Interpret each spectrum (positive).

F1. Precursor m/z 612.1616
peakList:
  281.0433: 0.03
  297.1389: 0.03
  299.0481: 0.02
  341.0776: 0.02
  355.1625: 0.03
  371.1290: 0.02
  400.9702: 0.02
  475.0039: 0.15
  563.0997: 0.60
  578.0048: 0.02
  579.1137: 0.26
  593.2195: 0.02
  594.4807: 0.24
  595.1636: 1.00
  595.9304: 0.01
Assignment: Likely siloxane background ion. A better scan would help confirm this. Estimated probability 0.93. RT 14.0 min.

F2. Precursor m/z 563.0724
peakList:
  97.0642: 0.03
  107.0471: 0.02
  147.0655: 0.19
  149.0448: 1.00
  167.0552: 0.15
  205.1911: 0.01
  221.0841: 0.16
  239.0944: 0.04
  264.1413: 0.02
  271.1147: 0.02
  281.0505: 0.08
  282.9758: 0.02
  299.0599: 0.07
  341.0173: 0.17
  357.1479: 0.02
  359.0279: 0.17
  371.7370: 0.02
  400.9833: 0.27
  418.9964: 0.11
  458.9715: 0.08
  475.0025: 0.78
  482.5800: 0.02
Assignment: Likely siloxane background ion. Estimated probability 0.95. RT 14.0 min.

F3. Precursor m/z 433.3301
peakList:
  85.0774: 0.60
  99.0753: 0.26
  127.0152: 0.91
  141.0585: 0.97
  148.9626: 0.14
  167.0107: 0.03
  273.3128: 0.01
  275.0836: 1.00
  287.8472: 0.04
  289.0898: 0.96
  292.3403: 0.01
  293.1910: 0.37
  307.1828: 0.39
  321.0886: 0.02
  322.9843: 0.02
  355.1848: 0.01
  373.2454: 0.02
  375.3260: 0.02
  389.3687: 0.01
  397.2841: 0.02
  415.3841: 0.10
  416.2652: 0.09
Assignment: Tentative composition C27H45O4+. A better scan would help confirm this. Some main peaks are unassigned, so the spectrum may be mixed. RT 14.1 min.

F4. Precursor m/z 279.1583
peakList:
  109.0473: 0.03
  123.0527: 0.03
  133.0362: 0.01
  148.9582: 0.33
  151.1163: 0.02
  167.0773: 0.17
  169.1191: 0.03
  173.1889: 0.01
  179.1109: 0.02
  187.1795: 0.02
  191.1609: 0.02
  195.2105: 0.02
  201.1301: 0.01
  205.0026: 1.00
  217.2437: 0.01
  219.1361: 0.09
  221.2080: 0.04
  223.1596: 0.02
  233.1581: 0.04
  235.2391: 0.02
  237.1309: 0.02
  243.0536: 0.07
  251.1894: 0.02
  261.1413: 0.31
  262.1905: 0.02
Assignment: Ion formula C16H23O4+; adduct and structure open. A better scan would help confirm this. Some main peaks are unassigned, so the spectrum may be mixed. RT 14.3 min.

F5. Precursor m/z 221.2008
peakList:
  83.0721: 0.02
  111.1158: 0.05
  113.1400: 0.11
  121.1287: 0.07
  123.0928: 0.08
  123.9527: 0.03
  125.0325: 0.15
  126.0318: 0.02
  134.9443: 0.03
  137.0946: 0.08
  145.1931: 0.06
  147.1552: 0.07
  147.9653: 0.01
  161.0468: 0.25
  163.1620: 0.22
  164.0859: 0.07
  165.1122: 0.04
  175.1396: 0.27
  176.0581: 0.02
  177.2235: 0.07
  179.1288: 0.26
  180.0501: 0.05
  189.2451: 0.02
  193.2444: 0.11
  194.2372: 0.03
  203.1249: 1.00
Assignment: By mass alone: 123.0928 C7H11N2+, 111.1158 C8H15+. RT 14.3 min.

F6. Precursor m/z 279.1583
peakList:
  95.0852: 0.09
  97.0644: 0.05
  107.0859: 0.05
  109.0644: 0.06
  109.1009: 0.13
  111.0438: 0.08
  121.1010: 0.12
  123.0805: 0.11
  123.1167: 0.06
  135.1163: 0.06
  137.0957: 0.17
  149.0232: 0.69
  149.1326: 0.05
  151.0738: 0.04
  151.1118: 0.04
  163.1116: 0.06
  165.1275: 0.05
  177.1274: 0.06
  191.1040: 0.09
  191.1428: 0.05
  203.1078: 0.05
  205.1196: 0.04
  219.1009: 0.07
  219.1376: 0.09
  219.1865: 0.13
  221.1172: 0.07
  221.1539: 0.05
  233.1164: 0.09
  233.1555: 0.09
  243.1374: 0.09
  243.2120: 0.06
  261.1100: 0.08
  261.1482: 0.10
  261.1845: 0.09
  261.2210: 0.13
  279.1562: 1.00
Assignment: Ion C16H23O4+, likely [M+H]+ of C16H22O4; structure open. Estimated probability 1.00. RT 14.4 min.
Possible structures for C16H22O4 [M+H]+ (probability): Dibutyl phthalate, CCCCOC(=O)c1ccccc1C(=O)OCCCC (0.29); not listed (0.71)
Peak formulas, by exact mass: 95.0852 C7H11+; 97.0644 C6H9O+; 107.0859 C8H11+; 109.0644 C7H9O+; 109.1009 C8H13+; 111.0438 C6H7O2+; 121.1010 C9H13+; 123.0805 C8H11O+; 123.1167 C9H15+; 135.1163 C10H15+; 137.0957 C9H13O+; 149.0232 C8H5O3+; 149.1326 C11H17+; 151.1118 C10H15O+; 163.1116 C11H15O+; 165.1275 C11H17O+; 177.1274 C12H17O+; 191.1428 C13H19O+; 203.1078 C13H15O2+; 219.1009 C13H15O3+; 219.1376 C14H19O2+; 221.1172 C13H17O3+; 221.1539 C14H21O2+; 233.1164 C14H17O3+; 243.1374 C16H19O2+; 261.1482 C16H21O3+; 279.1562 precursor

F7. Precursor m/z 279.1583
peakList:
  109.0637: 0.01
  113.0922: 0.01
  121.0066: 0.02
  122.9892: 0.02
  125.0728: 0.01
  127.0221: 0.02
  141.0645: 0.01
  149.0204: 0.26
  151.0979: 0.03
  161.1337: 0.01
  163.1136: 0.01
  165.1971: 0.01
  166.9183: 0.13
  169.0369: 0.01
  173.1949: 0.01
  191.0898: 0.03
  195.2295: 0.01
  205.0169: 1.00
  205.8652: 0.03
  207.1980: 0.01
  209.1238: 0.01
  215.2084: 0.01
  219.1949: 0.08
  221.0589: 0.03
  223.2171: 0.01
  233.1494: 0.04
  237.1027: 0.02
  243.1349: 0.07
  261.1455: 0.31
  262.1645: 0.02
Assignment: Tentative composition C16H23O4+. Some main peaks are unassigned, so the spectrum may be mixed. RT 14.4 min.

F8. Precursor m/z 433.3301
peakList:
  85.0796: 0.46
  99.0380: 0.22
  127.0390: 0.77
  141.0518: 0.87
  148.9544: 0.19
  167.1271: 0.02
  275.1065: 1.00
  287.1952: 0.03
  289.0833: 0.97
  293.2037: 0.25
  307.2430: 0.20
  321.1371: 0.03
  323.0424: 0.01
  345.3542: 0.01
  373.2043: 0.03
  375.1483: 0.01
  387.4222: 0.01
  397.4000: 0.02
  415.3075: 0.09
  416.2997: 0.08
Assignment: Tentative composition C27H45O4+. A better scan would help confirm this. Some main peaks are unassigned, so the spectrum may be mixed. RT 14.5 min.

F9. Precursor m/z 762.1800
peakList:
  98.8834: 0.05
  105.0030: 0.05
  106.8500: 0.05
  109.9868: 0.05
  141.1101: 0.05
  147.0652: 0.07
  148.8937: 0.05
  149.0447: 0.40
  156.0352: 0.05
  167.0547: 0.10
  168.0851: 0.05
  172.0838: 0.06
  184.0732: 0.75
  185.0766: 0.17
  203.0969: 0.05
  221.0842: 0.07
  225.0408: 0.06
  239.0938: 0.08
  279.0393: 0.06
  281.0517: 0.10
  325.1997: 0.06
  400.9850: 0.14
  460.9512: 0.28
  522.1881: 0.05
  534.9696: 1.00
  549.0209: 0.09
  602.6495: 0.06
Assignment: Likely siloxane background ion. A better scan would help confirm this. Estimated probability 0.93. RT 14.5 min.

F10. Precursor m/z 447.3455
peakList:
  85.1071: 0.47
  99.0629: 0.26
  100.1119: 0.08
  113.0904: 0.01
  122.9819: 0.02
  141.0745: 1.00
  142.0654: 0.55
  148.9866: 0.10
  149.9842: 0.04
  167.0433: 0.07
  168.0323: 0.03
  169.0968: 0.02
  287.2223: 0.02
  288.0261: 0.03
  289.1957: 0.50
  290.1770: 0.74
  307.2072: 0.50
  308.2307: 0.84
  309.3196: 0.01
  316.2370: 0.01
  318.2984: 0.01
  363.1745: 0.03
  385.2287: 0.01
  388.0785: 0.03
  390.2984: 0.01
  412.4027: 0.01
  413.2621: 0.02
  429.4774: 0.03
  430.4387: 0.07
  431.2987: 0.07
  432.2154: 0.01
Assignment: Tentative composition C28H47O4+. A better scan would help confirm this. Some main peaks are unassigned, so the spectrum may be mixed. RT 14.6 min.

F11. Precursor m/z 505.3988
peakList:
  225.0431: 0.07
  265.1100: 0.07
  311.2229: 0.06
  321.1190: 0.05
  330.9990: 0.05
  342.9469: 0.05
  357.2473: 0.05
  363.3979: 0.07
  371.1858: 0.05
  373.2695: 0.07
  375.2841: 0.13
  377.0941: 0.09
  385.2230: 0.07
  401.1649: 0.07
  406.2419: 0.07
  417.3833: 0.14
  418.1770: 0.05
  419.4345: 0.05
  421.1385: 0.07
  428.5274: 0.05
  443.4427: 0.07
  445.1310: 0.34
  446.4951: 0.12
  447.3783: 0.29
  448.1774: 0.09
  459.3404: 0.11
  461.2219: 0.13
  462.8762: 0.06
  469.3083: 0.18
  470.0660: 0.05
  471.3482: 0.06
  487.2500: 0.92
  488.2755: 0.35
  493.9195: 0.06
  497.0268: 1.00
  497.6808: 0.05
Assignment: Tentative composition C30H53N2O4+. A better scan would help confirm this. Some main peaks are unassigned, so the spectrum may be mixed. RT 14.6 min.

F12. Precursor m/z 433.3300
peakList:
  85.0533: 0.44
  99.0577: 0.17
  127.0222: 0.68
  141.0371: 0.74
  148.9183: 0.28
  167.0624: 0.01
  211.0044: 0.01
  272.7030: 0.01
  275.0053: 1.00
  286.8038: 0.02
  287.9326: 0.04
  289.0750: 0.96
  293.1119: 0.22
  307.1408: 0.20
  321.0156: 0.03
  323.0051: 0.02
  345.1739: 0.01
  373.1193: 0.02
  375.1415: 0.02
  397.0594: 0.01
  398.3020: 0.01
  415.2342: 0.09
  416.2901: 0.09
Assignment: Tentative composition C27H45O4+. A better scan would help confirm this. Some main peaks are unassigned, so the spectrum may be mixed. RT 14.7 min.

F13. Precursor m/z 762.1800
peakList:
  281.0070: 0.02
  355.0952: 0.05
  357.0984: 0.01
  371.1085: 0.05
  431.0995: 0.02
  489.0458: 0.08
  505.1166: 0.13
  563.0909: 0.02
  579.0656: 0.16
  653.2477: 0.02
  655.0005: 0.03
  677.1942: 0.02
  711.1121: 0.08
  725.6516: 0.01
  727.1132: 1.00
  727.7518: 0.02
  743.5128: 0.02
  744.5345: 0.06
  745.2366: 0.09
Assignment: Likely siloxane background ion. A better scan would help confirm this. Estimated probability 0.93. RT 14.7 min.

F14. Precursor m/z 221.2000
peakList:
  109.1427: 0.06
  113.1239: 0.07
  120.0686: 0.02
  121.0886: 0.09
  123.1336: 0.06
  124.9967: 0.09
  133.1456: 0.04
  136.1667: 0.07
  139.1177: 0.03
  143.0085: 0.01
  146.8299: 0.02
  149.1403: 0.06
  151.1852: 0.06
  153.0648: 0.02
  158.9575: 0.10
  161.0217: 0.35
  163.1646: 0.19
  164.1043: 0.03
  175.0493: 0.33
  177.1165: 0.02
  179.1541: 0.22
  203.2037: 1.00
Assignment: Precursor loses C3H6 to 179.1541. RT 14.7 min.

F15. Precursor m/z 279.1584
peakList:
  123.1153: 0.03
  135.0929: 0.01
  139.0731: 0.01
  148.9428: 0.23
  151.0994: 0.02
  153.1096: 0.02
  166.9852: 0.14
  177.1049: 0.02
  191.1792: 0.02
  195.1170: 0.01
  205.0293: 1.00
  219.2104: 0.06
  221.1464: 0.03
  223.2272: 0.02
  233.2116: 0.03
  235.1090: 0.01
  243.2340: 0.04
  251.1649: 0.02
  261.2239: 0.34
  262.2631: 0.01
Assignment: Ion formula C16H23O4+; adduct and structure open. A better scan would help confirm this. Some main peaks are unassigned, so the spectrum may be mixed. RT 14.7 min.

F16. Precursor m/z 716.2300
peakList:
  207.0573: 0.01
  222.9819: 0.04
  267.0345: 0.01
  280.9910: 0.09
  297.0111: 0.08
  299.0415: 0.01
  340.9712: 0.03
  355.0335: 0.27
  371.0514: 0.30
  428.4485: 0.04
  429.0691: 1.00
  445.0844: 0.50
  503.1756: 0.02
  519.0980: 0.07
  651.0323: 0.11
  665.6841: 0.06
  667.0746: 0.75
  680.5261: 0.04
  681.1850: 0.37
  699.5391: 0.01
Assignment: Likely siloxane background ion. A better scan would help confirm this. Estimated probability 0.93. RT 14.9 min.

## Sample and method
Instrument: LTQ Velos ETD
Study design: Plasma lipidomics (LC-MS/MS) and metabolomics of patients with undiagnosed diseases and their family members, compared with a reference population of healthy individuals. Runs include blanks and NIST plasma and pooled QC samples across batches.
Method: LC-MS/MS lipidomics, positive mode
Run type: blank
Data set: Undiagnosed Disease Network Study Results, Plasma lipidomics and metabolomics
